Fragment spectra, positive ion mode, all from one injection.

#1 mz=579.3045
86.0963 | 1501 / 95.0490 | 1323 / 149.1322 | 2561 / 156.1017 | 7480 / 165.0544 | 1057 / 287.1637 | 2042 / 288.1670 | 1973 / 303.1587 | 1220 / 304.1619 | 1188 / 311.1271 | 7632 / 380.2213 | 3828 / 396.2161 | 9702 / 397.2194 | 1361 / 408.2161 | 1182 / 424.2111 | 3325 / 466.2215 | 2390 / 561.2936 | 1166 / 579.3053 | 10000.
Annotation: Best ion formula, uncertain: C33H43N2O7+. Elutes at 6.4 min.
Peaks: m/z 86.0963 C5H12N+ | m/z 95.0490 C6H7O+ | m/z 149.1322 C11H17+ | m/z 156.1017 C8H14NO2+ | m/z 165.0544 C9H9O3+ | m/z 287.1637 C18H23O3+ | m/z 303.1587 C18H23O4+ | m/z 311.1271 C19H19O4+ | m/z 380.2213 C24H30NO3+ | m/z 396.2161 C24H30NO4+ | m/z 408.2161 C25H30NO4+ | m/z 424.2111 C25H30NO5+ | m/z 466.2215 C27H32NO6+ | m/z 561.2936 C33H41N2O6+ loss of H2O | m/z 579.3053 precursor

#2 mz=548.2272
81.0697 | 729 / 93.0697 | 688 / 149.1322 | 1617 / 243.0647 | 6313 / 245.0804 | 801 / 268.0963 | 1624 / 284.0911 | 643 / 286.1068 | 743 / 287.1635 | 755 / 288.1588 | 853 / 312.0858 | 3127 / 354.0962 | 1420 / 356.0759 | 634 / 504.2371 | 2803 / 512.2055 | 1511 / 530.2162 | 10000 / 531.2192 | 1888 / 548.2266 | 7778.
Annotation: C31H34NO8+; most likely C31H33NO8 as [M+H]+. No structure assigned. Elutes at 6.5 min.
Peaks: m/z 81.0697 C6H9+ | m/z 93.0697 C7H9+ | m/z 149.1322 C11H17+ | m/z 243.0647 C14H11O4+ | m/z 245.0804 C14H13O4+ | m/z 268.0963 C16H14NO3+ | m/z 284.0911 C16H14NO4+ | m/z 286.1068 C16H16NO4+ | m/z 287.1635 C18H23O3+ | m/z 288.1588 C17H22NO3+ | m/z 312.0858 C17H14NO5+ | m/z 354.0962 C19H16NO6+ | m/z 356.0759 C18H14NO7+ | m/z 504.2371 C30H34NO6+ loss of CO2 | m/z 512.2055 C31H30NO6+ loss of 2 H2O | m/z 530.2162 C31H32NO7+ loss of H2O | m/z 548.2266 precursor

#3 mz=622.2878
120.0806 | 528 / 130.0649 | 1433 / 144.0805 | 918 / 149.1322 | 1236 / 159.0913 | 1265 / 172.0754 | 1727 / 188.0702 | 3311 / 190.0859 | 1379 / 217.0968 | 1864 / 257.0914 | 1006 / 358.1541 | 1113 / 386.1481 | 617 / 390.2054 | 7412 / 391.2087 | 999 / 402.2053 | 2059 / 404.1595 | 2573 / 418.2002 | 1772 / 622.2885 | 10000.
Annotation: By mass alone: 159.0913 C10H11N2+, 149.1322 C11H17+, 144.0805 C10H10N+, 130.0649 C9H8N+, 120.0806 C8H10N+. No formula scored well. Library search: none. Elutes at 6.7 min.

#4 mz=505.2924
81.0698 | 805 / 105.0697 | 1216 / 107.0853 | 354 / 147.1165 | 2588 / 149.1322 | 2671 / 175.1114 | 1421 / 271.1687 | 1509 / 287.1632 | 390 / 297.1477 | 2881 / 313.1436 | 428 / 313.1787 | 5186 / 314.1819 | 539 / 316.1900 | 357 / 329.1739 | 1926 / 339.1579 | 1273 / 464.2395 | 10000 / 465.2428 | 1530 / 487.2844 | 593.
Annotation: Best ion formula, uncertain: C25H46O8P+. This ion alone may not settle the call. Elutes at 6.7 min.

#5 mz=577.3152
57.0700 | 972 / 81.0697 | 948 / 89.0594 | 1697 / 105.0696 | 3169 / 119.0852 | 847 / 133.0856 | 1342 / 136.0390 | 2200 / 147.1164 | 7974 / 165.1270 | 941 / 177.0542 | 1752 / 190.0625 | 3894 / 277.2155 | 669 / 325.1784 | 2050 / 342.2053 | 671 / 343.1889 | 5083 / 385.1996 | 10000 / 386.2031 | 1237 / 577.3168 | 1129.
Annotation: By mass alone: 165.1270 C11H17O+, 147.1164 C11H15+, 133.0856 C6H13O3+, 119.0852 C9H11+, 105.0696 C8H9+, 89.0594 C4H9O2+, 81.0697 C6H9+, 57.0700 C4H9+. No formula scored well. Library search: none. Elutes at 6.6 min.

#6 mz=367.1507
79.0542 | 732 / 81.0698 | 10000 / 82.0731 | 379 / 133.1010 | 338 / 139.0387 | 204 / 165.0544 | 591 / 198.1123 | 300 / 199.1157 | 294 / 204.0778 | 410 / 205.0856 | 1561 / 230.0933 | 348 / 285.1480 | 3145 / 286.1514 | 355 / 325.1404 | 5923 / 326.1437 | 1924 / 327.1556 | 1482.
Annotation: Best ion formula, uncertain: C20H24NaO5+. This ion alone may not settle the call. Elutes at 6.5 min.
Peaks: m/z 79.0542 C6H7+ | m/z 81.0698 C6H9+ | m/z 165.0544 C9H9O3+ | m/z 205.0856 C12H13O3+ | m/z 285.1480 C18H21O3+ loss of C2H3NaO2 | m/z 325.1404 C18H22NaO4+ loss of C2H2O

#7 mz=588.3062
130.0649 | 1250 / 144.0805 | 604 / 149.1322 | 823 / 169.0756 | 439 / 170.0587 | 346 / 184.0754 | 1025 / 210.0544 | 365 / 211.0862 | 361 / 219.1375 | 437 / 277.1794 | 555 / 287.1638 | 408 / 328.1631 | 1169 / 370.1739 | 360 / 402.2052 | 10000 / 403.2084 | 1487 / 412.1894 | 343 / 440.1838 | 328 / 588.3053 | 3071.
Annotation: Best ion formula, uncertain: C34H42N3O6+. Elutes at 6.6 min.
Peaks: m/z 130.0649 C9H8N+ | m/z 144.0805 C10H10N+ | m/z 149.1322 C11H17+ | m/z 169.0756 C11H9N2+ | m/z 184.0754 C12H10NO+ | m/z 219.1375 C14H19O2+ | m/z 277.1794 C17H25O3+ | m/z 287.1638 C18H23O3+ | m/z 328.1631 C15H24N2O6+• | m/z 402.2052 C26H28NO3+ | m/z 588.3053 precursor

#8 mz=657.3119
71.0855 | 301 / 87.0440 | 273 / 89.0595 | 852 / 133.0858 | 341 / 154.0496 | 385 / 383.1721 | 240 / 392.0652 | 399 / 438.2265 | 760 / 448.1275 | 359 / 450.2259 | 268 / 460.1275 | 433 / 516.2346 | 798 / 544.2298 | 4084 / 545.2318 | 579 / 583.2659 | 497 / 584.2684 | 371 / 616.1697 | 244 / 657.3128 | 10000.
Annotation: Best ion formula, uncertain: C36H46N2NaO8+. Elutes at 6.8 min.
Peaks: m/z 71.0855 C5H11+ | m/z 87.0440 C4H7O2+ | m/z 154.0496 C7H8NO3+ | m/z 383.1721 C23H24N2NaO2+ | m/z 438.2265 C26H32NO5+ | m/z 516.2346 C29H35NNaO6+ | m/z 544.2298 C30H35NNaO7+ | m/z 657.3128 precursor

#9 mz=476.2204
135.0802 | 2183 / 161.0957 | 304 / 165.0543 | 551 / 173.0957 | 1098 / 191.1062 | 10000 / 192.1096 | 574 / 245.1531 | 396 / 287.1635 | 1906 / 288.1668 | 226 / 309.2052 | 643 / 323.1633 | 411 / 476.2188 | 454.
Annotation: Candidate ion formulas, none certain: C24H34N3O5S+ (score 0.54, explains 100%). If right, neutral C24H33N3O5S, [M+H]+. If C24H34N3O5S+: fragment formulas: 309.2052 C18H29O4+, 287.1635 C18H23O3+, 191.1062 C12H15O2+, 173.0957 C12H13O+, 165.0543 C9H9O3+, 135.0802 C9H11O+. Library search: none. Elutes at 6.7 min.

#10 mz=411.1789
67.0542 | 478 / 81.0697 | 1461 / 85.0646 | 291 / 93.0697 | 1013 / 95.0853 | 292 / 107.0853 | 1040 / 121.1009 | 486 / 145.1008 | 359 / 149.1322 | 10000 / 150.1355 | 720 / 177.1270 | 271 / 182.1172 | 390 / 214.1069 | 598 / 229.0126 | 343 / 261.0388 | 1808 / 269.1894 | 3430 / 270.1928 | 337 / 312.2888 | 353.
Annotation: Best ion formula, uncertain: C24H27O6+. A better scan would help confirm this. Elutes at 6.6 min.
Peaks: m/z 67.0542 C5H7+ | m/z 81.0697 C6H9+ | m/z 93.0697 C7H9+ | m/z 107.0853 C8H11+ | m/z 121.1009 C9H13+ | m/z 149.1322 C11H17+ | m/z 261.0388 C13H9O6+

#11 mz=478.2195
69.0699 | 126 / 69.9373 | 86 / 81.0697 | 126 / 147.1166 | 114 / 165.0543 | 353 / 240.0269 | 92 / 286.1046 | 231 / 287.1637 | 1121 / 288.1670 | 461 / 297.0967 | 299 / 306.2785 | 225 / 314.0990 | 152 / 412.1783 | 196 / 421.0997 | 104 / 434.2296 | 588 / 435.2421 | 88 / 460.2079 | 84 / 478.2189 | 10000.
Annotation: Best ion formula, uncertain: C26H33NNaO6+. Elutes at 6.4 min.
Peaks: m/z 69.0699 C5H9+ | m/z 81.0697 C6H9+ | m/z 147.1166 C11H15+ | m/z 165.0543 C9H9O3+ | m/z 240.0269 C11H7NNaO4+ | m/z 286.1046 C14H17NNaO4+ | m/z 287.1637 C18H23O3+ | m/z 297.0967 C15H16NNaO4+• | m/z 314.0990 C15H17NNaO5+ | m/z 434.2296 C25H33NNaO4+ loss of CO2 | m/z 460.2079 C26H31NNaO5+ loss of H2O | m/z 478.2189 precursor

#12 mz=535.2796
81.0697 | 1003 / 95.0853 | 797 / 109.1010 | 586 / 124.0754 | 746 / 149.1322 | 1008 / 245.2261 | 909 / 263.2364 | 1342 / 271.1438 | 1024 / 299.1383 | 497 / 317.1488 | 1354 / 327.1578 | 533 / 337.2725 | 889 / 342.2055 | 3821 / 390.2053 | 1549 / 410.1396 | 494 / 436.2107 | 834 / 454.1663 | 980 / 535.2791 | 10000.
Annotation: Best ion formula, uncertain: C31H39N2O6+. Elutes at 6.6 min.
Peaks: m/z 81.0697 C6H9+ | m/z 95.0853 C7H11+ | m/z 109.1010 C8H13+ | m/z 124.0754 C7H10NO+ | m/z 149.1322 C11H17+ | m/z 245.2261 C18H29+ | m/z 263.2364 C18H31O+ | m/z 271.1438 C16H19N2O2+ | m/z 299.1383 C17H19N2O3+ | m/z 317.1488 C17H21N2O4+ | m/z 327.1578 C20H23O4+ | m/z 342.2055 C21H28NO3+ | m/z 390.2053 C25H28NO3+ | m/z 436.2107 C26H30NO5+ loss of C5H9NO | m/z 535.2791 precursor

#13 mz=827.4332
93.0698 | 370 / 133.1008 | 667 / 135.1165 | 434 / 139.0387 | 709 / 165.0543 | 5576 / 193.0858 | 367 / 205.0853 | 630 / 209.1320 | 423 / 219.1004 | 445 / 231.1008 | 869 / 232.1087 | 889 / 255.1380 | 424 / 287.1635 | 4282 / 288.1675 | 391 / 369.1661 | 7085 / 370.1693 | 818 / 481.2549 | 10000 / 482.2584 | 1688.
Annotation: By mass alone: 139.0387 C7H7O3+, 133.1008 C10H13+. No formula scored well. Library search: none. Elutes at 6.7 min.

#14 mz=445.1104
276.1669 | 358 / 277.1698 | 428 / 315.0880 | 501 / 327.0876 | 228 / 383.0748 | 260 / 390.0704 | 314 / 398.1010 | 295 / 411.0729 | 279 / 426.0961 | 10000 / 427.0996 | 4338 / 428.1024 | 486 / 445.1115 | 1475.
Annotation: Best ion formula, uncertain: C25H18NO7+. What was isolated is the M+1 isotope of that ion. Elutes at 6.8 min.

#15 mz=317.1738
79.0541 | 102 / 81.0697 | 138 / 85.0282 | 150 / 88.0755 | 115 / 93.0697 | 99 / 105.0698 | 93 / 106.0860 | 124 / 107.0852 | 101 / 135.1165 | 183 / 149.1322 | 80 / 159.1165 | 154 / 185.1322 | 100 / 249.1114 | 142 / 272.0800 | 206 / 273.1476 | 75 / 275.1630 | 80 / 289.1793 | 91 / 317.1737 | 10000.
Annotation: Best ion formula, uncertain: C19H25O4+. This spectrum alone may not be enough to confirm it. Elutes at 6.3 min.
Peaks: m/z 79.0541 C6H7+ | m/z 81.0697 C6H9+ | m/z 85.0282 C4H5O2+ | m/z 93.0697 C7H9+ | m/z 105.0698 C8H9+ | m/z 107.0852 C8H11+ | m/z 135.1165 C10H15+ | m/z 149.1322 C11H17+ | m/z 159.1165 C12H15+ | m/z 185.1322 C14H17+ | m/z 249.1114 C14H17O4+ loss of C5H8 | m/z 273.1476 C17H21O3+ loss of C2H4O | m/z 275.1630 C17H23O3+ loss of C2H2O | m/z 289.1793 C18H25O3+ loss of CO | m/z 317.1737 precursor

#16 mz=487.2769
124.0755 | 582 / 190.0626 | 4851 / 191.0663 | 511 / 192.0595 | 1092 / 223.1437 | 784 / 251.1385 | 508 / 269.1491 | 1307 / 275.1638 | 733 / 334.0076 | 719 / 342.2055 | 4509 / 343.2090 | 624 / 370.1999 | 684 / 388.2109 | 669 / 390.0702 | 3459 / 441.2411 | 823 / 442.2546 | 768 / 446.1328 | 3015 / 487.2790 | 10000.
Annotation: Neutral losses: CH3NO to 442.2546. By mass alone: 124.0755 C7H10NO+. No formula scored well. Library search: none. Elutes at 6.3 min.

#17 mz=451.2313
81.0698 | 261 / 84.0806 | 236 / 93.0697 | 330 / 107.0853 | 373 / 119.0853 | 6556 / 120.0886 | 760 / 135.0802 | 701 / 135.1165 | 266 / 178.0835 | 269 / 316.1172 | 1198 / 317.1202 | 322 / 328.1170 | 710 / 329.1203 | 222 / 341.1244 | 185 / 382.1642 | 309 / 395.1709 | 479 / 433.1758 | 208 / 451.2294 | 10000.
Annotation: By mass alone: 135.0802 C9H11O+, 119.0853 C9H11+, 107.0853 C8H11+, 93.0697 C7H9+. No formula scored well. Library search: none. Elutes at 6.8 min.

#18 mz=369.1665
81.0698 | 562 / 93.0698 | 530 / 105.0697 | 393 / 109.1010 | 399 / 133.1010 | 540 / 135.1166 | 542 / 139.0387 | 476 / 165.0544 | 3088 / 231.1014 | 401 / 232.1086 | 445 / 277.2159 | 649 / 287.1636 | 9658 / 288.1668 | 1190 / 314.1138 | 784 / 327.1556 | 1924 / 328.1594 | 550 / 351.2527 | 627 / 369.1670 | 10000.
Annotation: C20H26NaO5+; most likely C20H26O5 as [M+Na]+. No structure assigned. Elutes at 6.3 min.
Chance of each structure for C20H26O5 [M+Na]+: COc1cc(C2C(C)C=CC3CCCCC32)oc(=O)c1COC(C)=O (in silico), p=0.09 | CC=CC=CCCCCC=Cc1cc(OC)c(COC(C)=O)c(=O)o1 (in silico), p=0.03 | something else, p=0.88
Peaks: m/z 81.0698 C6H9+ | m/z 93.0698 C7H9+ | m/z 105.0697 C8H9+ | m/z 109.1010 C8H13+ | m/z 133.1010 C10H13+ | m/z 135.1166 C10H15+ | m/z 139.0387 C7H7O3+ | m/z 165.0544 C9H9O3+ | m/z 231.1014 C14H15O3+ | m/z 287.1636 C18H23O3+ loss of C2H3NaO2 | m/z 327.1556 C18H24NaO4+ loss of C2H2O | m/z 369.1670 precursor

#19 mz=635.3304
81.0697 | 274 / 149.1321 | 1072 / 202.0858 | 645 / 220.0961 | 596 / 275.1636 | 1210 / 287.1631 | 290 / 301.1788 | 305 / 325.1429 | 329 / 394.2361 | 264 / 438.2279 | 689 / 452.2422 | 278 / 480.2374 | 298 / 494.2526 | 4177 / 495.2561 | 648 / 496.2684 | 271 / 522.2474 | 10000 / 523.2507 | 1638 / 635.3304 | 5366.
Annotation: By mass alone: 149.1321 C11H17+. Candidate ion formulas, none certain: C36H47N2O8+ (score 0.11, explains 88%). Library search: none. Elutes at 6.6 min.

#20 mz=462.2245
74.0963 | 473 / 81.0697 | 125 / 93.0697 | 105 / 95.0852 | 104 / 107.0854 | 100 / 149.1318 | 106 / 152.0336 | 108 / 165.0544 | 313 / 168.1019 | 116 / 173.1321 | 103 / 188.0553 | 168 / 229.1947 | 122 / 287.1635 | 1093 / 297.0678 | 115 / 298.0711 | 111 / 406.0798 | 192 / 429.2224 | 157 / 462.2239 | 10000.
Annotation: Candidate ion formulas, none certain: C21H37NO8P+ (score 0.50, explains 81%). If right, neutral C21H36NO8P, [M+H]+. If C21H37NO8P+: main product ions: 287.1635 C18H23O3+, 229.1947 C17H25+, 188.0553 C7H10NO5+, 173.1321 C13H17+, 168.1019 C9H14NO2+, 165.0544 C9H9O3+, 152.0336 C7H6NO3+, 149.1318 C11H17+, 107.0854 C8H11+, 95.0852 C7H11+, 93.0697 C7H9+, 81.0697 C6H9+, 74.0963 C4H12N+. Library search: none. Elutes at 6.4 min.

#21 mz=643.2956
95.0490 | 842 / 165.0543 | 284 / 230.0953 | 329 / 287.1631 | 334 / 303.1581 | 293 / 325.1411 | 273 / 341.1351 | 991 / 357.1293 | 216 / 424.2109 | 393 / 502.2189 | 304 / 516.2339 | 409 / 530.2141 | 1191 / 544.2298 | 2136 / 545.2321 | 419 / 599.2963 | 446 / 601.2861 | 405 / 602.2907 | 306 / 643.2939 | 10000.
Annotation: Neutral losses: C2H2O to 601.2861. By mass alone: 95.0490 C6H7O+. No formula scored well. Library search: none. Elutes at 6.4 min.

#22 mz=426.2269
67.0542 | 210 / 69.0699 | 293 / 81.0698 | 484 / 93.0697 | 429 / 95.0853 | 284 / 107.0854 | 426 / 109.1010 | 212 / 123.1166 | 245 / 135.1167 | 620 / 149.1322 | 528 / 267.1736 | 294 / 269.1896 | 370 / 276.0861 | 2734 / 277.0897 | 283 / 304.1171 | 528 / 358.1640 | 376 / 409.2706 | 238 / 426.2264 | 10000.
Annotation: Neutral losses: C5H8 to 358.1640. Candidate ion formulas, none certain: C25H32NO5+ (score 0.69, explains 92%). If C25H32NO5+: fragments: 358.1640 C20H24NO5+, 304.1171 C16H18NO5+, 276.0861 C14H14NO5+, 269.1896 C19H25O+, 267.1736 C19H23O+, 149.1322 C11H17+, 135.1167 C10H15+, 123.1166 C9H15+, 109.1010 C8H13+, 107.0854 C8H11+, 95.0853 C7H11+, 93.0697 C7H9+, 81.0698 C6H9+, 69.0699 C5H9+, 67.0542 C5H7+. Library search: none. Elutes at 6.6 min.

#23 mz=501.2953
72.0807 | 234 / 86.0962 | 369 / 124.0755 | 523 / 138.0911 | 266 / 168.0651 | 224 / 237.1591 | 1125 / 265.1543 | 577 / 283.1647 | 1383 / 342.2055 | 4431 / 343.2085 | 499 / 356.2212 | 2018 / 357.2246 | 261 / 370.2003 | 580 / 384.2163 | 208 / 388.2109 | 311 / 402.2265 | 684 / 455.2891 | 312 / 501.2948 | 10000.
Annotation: C28H41N2O6+; most likely C28H40N2O6 as [M+H]+. No structure assigned. Elutes at 6.5 min.
Peaks: m/z 72.0807 C4H10N+ | m/z 86.0962 C5H12N+ | m/z 124.0755 C7H10NO+ | m/z 138.0911 C8H12NO+ | m/z 168.0651 C8H10NO3+ | m/z 237.1591 C13H21N2O2+ | m/z 265.1543 C14H21N2O3+ | m/z 283.1647 C14H23N2O4+ | m/z 342.2055 C21H28NO3+ | m/z 356.2212 C22H30NO3+ | m/z 370.2003 C22H28NO4+ | m/z 384.2163 C23H30NO4+ | m/z 388.2109 C22H30NO5+ | m/z 402.2265 C23H32NO5+ loss of C5H9NO | m/z 455.2891 C27H39N2O4+ loss of CH2O2 | m/z 501.2948 precursor

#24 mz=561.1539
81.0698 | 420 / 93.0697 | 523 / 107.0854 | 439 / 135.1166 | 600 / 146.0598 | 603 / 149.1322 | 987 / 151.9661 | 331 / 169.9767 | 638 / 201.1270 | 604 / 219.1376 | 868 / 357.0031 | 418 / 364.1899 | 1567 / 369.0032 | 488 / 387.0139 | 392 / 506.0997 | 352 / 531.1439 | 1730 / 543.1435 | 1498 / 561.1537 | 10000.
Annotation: Neutral losses: H2O to 543.1435, CH2O to 531.1439. By mass alone: 149.1322 C11H17+, 135.1166 C10H15+, 107.0854 C8H11+, 93.0697 C7H9+, 81.0698 C6H9+. Candidate ion formulas, none certain: C32H27ClN2NaO4+ (score 0.35, explains 100%). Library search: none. Elutes at 6.5 min.

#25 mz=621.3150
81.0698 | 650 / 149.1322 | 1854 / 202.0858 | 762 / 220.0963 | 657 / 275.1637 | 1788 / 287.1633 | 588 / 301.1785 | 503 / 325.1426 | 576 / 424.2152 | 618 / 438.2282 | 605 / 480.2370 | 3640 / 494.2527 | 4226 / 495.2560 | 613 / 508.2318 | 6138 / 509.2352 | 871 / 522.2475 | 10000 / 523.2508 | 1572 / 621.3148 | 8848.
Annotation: By mass alone: 149.1322 C11H17+, 81.0698 C6H9+. No formula scored well. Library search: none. Elutes at 6.4 min.

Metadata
Source: Alternaria
Instrument: Q Exactive
Preparation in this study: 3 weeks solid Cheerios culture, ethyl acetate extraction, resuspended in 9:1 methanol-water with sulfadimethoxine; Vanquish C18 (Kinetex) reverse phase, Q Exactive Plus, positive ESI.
Extract: ethyl acetate
Material: fungal culture extract
Method: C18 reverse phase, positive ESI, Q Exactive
Time: 3 weeks
Title: Chemical and Genetic Fungal Diversity
Tags: LCMS, ALTERNARIA
Accession: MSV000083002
